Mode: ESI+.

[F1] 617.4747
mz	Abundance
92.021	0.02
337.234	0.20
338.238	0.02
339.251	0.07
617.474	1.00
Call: Best ion formula, uncertain: C36H66NaO6+. Retention 7.4 min.

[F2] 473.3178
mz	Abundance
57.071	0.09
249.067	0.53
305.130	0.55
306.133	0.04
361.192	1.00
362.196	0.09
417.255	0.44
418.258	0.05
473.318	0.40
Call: Likely formula C29H45O3P ([M+H]+, ion C29H46O3P+). Retention 7.5 min.

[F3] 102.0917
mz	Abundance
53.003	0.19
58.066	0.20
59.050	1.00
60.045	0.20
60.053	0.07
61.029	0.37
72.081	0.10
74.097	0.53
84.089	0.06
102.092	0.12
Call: Best ion formula, uncertain: C5H12NO+. Possibly formed in the source. Retention 7.5 min.
Assigned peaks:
- m/z 102.092 C5H12NO+ precursor
- m/z 74.097 C4H12N+ loss of CO
- m/z 72.081 C4H10N+ loss of CH2O
- m/z 60.045 C2H6NO+ loss of C3H6
- m/z 59.050 C3H7O+ loss of C2H5N
- m/z 58.066 C3H8N+ loss of C2H4O

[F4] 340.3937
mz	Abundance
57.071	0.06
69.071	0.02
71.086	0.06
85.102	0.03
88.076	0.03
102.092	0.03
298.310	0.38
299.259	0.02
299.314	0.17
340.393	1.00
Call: Best ion formula, uncertain: C23H50N+. Retention 7.5 min.

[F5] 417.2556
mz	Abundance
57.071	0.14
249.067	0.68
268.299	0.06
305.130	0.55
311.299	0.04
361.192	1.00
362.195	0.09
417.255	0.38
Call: Likely formula C25H37O3P ([M+H]+, ion C25H38O3P+). Retention 7.5 min.

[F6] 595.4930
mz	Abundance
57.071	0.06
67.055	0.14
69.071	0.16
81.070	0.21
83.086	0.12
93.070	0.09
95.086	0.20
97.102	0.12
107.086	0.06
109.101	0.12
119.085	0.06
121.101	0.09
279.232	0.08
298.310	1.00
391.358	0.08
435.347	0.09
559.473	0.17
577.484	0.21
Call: Best ion formula, uncertain: C36H67O6+. A better scan would help confirm this. Retention 7.5 min.
Assigned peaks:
- m/z 577.484 C36H65O5+ loss of H2O
- m/z 559.473 C36H63O4+ loss of 2 H2O
- m/z 435.347 C27H47O4+
- m/z 391.358 C26H47O2+
- m/z 279.232 C18H31O2+
- m/z 121.101 C9H13+
- m/z 119.085 C9H11+
- m/z 109.101 C8H13+
- m/z 107.086 C8H11+
- m/z 97.102 C7H13+
- m/z 95.086 C7H11+
- m/z 93.070 C7H9+
- m/z 83.086 C6H11+
- m/z 81.070 C6H9+
- m/z 69.071 C5H9+
- m/z 67.055 C5H7+
- m/z 57.071 C4H9+

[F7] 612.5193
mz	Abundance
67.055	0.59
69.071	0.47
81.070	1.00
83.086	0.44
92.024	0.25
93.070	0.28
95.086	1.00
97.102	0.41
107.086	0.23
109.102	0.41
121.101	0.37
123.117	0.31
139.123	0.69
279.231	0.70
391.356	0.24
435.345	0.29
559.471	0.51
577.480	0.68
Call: Best ion formula, uncertain: C36H70NO6+. Retention 7.5 min.
Assigned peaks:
- m/z 123.117 C9H15+
- m/z 121.101 C9H13+
- m/z 109.102 C8H13+
- m/z 107.086 C8H11+
- m/z 97.102 C7H13+
- m/z 95.086 C7H11+
- m/z 93.070 C7H9+
- m/z 83.086 C6H11+
- m/z 81.070 C6H9+
- m/z 69.071 C5H9+
- m/z 67.055 C5H7+

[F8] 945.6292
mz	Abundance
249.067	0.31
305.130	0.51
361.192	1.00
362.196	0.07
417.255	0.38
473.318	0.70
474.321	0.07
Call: Best ion formula, uncertain: C58H91O6P2+. This ion alone may not settle the call. Retention 7.5 min.
Assigned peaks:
- m/z 417.255 C18H43O6P2+
- m/z 361.192 C14H35O6P2+

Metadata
Organism: Homo sapiens
Mass spectrometer: Q-Exactive MS
Study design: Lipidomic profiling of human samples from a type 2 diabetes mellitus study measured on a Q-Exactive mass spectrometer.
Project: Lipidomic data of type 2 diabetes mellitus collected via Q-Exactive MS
